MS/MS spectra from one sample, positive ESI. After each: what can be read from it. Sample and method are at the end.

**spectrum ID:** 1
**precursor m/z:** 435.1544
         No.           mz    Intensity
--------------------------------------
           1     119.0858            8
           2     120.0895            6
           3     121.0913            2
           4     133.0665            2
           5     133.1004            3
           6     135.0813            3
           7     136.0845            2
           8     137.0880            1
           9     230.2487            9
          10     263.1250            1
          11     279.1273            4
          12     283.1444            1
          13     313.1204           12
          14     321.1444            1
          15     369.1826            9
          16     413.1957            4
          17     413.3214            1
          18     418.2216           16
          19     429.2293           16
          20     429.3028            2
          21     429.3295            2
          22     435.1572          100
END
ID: Low-mass fragments fit 135.0813 C9H11O+, 119.0858 C9H11+. Formula: undetermined. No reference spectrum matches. Retention time: 52 s.

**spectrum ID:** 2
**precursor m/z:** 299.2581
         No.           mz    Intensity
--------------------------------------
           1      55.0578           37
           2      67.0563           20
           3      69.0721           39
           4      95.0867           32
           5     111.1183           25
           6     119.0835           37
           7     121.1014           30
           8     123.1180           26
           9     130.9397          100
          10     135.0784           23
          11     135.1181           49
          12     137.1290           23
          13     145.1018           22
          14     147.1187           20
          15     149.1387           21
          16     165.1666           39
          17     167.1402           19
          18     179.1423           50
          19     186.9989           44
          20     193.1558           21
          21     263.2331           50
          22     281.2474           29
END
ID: Low-mass fragments fit 123.1180 C9H15+, 95.0867 C7H11+. Formula: undetermined. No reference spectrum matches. Retention time: 56 s.

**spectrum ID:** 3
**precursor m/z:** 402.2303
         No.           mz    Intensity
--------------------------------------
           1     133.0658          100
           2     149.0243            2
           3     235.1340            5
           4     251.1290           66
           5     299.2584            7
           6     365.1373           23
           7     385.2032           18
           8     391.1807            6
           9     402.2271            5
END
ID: Formula candidates: C20H36NO5S+, score 0.86. If C20H36NO5S+: assigned ions: 385.2032 C20H33O5S+, 299.2584 C18H35O3+, 251.1290 C14H19O4+, 235.1340 C14H19O3+, 133.0658 C9H9O+. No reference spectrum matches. Retention time: 57 s.

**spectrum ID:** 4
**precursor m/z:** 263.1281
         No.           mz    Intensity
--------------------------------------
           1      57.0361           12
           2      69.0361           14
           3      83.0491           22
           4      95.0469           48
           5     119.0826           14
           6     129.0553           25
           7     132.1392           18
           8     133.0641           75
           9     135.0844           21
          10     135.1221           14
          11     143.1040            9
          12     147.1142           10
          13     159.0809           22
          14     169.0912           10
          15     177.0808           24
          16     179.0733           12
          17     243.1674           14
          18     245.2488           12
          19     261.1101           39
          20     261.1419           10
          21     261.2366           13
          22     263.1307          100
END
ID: Low-mass fragments fit 132.1392 C7H18NO+, 129.0553 C6H9O3+. Formula: undetermined. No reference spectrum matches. Retention time: 61 s.

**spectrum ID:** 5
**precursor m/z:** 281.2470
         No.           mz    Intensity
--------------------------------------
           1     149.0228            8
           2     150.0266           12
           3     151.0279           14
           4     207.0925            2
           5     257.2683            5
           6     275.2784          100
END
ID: Ion formula probably C18H33O2+. Some main peaks are unassigned, so the spectrum may be mixed. Retention time: 62 s.

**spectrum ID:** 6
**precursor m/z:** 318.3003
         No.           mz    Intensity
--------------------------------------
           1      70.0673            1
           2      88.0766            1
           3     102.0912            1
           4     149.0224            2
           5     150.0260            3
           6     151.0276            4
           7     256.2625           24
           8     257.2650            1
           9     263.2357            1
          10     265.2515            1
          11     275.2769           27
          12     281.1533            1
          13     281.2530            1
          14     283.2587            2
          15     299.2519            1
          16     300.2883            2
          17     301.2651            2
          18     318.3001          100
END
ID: The ion is C18H40NO3+. This scan alone may not settle the call. Retention time: 62 s.

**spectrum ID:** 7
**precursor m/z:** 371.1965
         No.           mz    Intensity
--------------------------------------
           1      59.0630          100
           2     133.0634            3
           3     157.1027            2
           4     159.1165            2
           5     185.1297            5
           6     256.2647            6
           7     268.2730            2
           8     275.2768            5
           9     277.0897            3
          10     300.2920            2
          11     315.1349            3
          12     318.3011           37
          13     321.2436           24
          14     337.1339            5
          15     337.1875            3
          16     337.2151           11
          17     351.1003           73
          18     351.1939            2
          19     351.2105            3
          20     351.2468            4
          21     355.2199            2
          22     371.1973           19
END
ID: Ion formula probably C21H27N2O4+. This ion alone may not settle the call. Some main peaks are unassigned, so the spectrum may be mixed. Retention time: 63 s.

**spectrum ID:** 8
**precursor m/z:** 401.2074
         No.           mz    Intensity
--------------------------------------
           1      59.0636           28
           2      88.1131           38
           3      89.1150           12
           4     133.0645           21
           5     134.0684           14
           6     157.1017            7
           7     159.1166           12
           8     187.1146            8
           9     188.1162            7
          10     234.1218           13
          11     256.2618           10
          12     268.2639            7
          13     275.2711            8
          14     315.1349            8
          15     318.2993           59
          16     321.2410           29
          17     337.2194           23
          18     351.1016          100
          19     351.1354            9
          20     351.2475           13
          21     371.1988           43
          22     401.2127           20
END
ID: Mass differences fit CH2O to 371.1988, HPO3 to 321.2410. Low-mass fragments fit 159.1166 C12H15+, 157.1017 C12H13+, 88.1131 C5H14N+. Formula: undetermined. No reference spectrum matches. Retention time: 63 s.

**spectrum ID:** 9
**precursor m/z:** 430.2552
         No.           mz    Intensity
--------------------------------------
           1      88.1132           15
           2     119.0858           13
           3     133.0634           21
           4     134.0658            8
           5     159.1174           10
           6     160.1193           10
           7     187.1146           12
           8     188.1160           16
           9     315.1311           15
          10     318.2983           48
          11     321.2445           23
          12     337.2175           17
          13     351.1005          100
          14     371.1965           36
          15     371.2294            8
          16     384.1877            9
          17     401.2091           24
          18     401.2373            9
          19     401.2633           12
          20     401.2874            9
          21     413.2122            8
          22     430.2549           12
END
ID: Low-mass fragments fit 159.1174 C12H15+, 119.0858 C9H11+, 88.1132 C5H14N+. Formula: undetermined. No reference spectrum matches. Retention time: 63 s.

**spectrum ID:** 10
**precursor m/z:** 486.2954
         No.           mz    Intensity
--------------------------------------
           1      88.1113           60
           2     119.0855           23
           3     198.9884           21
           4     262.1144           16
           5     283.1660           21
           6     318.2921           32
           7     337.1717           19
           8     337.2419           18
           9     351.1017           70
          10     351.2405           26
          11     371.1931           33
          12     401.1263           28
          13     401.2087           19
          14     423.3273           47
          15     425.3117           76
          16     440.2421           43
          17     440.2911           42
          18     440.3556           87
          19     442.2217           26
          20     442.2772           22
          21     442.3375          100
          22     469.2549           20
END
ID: Mass differences fit CH2O2 to 440.2911. Low-mass fragments fit 119.0855 C9H11+, 88.1113 C5H14N+. Formula: undetermined. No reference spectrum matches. Retention time: 63 s.

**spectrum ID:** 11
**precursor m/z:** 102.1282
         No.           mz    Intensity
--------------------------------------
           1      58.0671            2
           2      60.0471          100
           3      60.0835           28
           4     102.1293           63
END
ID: Ion formula probably C6H16N+. Some main peaks are unassigned, so the spectrum may be mixed. Retention time: 64 s.

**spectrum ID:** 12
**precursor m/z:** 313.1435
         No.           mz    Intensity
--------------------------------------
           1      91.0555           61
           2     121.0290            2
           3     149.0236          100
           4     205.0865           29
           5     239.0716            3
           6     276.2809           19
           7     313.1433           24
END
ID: [M+H]+ of C19H20O4; probably Benzyl butyl phthalate, CCCCOC(=O)c1ccccc1C(=O)OCc1ccccc1 or a near isomer. Likely class: Benzene and substituted derivatives. Confidence 0.81. Retention time: 64 s.
Structure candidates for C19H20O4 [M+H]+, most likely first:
- Benzyl butyl phthalate, CCCCOC(=O)c1ccccc1C(=O)OCc1ccccc1 45%
- something else 55%
Fragment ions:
- 313.1433 = C19H21O4+ precursor
- 205.0865 = C12H13O3+
- 149.0236 = C8H5O3+

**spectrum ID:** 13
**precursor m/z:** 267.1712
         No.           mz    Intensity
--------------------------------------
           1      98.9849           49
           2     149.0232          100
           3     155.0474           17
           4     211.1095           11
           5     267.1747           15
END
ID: Likely Tributyl phosphate, CCCCOP(=O)(OCCCC)OCCCC (C12H27O4P, [M+H]+). Some main peaks are unassigned, so the spectrum may be mixed. Retention time: 67 s.

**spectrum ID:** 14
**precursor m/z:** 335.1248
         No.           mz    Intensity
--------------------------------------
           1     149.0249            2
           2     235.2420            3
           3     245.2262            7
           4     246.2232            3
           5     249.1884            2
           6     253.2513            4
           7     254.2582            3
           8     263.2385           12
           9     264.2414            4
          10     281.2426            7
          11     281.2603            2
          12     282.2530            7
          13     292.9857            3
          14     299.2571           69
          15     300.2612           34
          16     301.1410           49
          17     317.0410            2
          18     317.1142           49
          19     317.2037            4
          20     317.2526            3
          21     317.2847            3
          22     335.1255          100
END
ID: Ion formula probably C16H24KO5+. This ion alone may not settle the call. Some main peaks are unassigned, so the spectrum may be mixed. Retention time: 67 s.

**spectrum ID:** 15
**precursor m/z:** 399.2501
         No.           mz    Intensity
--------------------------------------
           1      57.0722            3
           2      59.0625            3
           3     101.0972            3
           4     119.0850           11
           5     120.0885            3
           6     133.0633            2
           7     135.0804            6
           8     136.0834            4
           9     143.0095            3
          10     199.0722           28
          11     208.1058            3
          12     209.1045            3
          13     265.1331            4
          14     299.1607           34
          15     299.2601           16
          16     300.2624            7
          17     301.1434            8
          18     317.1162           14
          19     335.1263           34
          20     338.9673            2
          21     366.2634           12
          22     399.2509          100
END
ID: [M+H]+ of C18H39O7P; probably Tri(butoxyethyl)phosphate, CCCCOCCOP(=O)(OCCOCCCC)OCCOCCCC or a near isomer. Likely class: Organic phosphoric acids and derivatives. Confidence 0.79. Retention time: 68 s.
Structure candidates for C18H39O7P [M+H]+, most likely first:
- Tri(butoxyethyl)phosphate, CCCCOCCOP(=O)(OCCOCCCC)OCCOCCCC 64%
- tris[1-(2-methylpropoxy)ethyl] phosphate, CC(C)COC(C)OP(=O)(OC(C)OCC(C)C)OC(C)OCC(C)C 9%
- something else 27%
Fragment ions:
- 399.2509 = C18H40O7P+ precursor
- 301.1434 = C11H26O7P+ (loss of C7H14)
- 299.2601 = C18H35O3+ (loss of H5O4P)
- 299.1607 = C12H28O6P+
- 199.0722 = C6H16O5P+
- 135.0804 = C9H11O+
- 119.0850 = C9H11+
- 101.0972 = C6H13O+

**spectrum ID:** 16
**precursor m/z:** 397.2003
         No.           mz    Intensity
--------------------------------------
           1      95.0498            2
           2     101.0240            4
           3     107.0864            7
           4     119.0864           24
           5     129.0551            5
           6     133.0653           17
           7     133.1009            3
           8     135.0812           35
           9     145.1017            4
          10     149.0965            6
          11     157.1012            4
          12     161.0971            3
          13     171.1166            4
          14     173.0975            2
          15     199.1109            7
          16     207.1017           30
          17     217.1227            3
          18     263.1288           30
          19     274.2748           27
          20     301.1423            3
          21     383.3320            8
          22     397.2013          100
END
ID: Ion formula probably C24H29O5+. Confidence 0.58. Retention time: 69 s.
Structure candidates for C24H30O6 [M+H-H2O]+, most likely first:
- Dimethyldibenzylidene sorbitol, Cc1ccc(C2OC3COC(c4ccc(C)c(C)c4)OC3C(C(O)CO)O2)cc1C 10%
- Cc1cc(C)cc(C2OC3COC(c4cc(C)cc(C)c4)OC3C(C(O)CO)O2)c1 3%
- something else 87%
Fragment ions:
- 397.2013 = C24H29O5+ precursor
- 301.1423 = C18H21O4+ (loss of C6H8O)
- 263.1288 = C15H19O4+
- 217.1227 = C14H17O2+
- 207.1017 = C12H15O3+
- 199.1109 = C14H15O+
- 173.0975 = C12H13O+
- 171.1166 = C13H15+
- 161.0971 = C11H13O+
- 157.1012 = C12H13+
- 149.0965 = C10H13O+
- 145.1017 = C11H13+
- 135.0812 = C9H11O+
- 133.1009 = C10H13+
- 133.0653 = C9H9O+
- 129.0551 = C6H9O3+
- 119.0864 = C9H11+
- 107.0864 = C8H11+
- 101.0240 = C4H5O3+
- 95.0498 = C6H7O+

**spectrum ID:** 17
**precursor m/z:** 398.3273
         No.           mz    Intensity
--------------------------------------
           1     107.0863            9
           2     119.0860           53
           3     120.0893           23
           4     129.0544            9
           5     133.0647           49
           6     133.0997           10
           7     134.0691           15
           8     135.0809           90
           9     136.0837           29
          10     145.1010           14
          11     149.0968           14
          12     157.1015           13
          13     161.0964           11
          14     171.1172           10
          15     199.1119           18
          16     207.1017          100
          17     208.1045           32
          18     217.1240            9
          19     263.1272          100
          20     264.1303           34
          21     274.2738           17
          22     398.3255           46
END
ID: Ion formula probably C23H44NO4+. Confidence 0.57. Retention time: 69 s.
Fragment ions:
- 398.3255 = C23H44NO4+ precursor
- 274.2738 = C16H36NO2+
- 217.1240 = C14H17O2+
- 207.1017 = C12H15O3+
- 199.1119 = C14H15O+
- 171.1172 = C13H15+
- 161.0964 = C11H13O+
- 157.1015 = C12H13+
- 149.0968 = C10H13O+
- 145.1010 = C11H13+
- 135.0809 = C9H11O+
- 133.0647 = C9H9O+
- 129.0544 = C6H9O3+
- 119.0860 = C9H11+
- 107.0863 = C8H11+

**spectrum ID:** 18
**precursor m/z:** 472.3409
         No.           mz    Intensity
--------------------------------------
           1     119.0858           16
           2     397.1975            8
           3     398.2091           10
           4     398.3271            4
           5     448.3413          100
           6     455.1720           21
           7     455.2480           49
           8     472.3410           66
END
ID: The ion is C22H51NO7P+. May be an in-source fragment. Retention time: 70 s.

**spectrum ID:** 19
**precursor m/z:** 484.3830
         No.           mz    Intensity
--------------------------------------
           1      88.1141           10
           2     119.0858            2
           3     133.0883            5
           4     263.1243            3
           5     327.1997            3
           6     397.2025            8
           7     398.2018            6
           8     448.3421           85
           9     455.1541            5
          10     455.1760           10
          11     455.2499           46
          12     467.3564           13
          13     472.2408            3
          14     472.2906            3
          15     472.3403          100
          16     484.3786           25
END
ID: Ion formula probably C24H54NO8+. The call may need more than this one scan. Some main peaks are unassigned, so the spectrum may be mixed. Retention time: 70 s.

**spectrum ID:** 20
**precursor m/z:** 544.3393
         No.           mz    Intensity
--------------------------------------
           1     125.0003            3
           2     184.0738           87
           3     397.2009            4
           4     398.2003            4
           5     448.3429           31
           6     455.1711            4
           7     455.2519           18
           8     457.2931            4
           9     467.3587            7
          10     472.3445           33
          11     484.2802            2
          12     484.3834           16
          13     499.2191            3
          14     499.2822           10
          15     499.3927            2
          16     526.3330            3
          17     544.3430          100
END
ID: C28H51NO7P+; most likely C28H50NO7P as [M+H]+. No structure assigned. Likely class: Glycerophospholipids. Confidence 0.82. Retention time: 70 s.
Fragment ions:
- 544.3430 = C28H51NO7P+ precursor
- 499.2822 = C26H44O7P+ (loss of C2H7N)
- 448.3429 = C27H46NO4+ (loss of CH5O3P)
- 184.0738 = C5H15NO4P+

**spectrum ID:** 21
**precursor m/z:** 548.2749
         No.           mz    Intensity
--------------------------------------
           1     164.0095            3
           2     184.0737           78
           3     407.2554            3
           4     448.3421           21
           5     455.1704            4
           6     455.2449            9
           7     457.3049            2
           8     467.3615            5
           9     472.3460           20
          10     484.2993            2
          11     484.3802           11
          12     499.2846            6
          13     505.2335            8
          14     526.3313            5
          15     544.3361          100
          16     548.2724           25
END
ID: The ion is C27H44NNaO7P+. This ion alone may not settle the call. Some main peaks are unassigned, so the spectrum may be mixed. Retention time: 71 s.

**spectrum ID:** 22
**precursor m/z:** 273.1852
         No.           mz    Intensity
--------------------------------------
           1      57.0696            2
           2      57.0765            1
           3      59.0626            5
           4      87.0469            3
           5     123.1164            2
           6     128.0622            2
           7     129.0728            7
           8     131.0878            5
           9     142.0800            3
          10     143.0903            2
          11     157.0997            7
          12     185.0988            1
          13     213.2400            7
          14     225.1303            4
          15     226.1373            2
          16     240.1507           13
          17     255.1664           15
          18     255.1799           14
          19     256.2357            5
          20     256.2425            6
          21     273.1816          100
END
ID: Low-mass fragments fit 123.1164 C9H15+, 57.0696 C4H9+. Formula: undetermined. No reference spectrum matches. Retention time: 72 s.

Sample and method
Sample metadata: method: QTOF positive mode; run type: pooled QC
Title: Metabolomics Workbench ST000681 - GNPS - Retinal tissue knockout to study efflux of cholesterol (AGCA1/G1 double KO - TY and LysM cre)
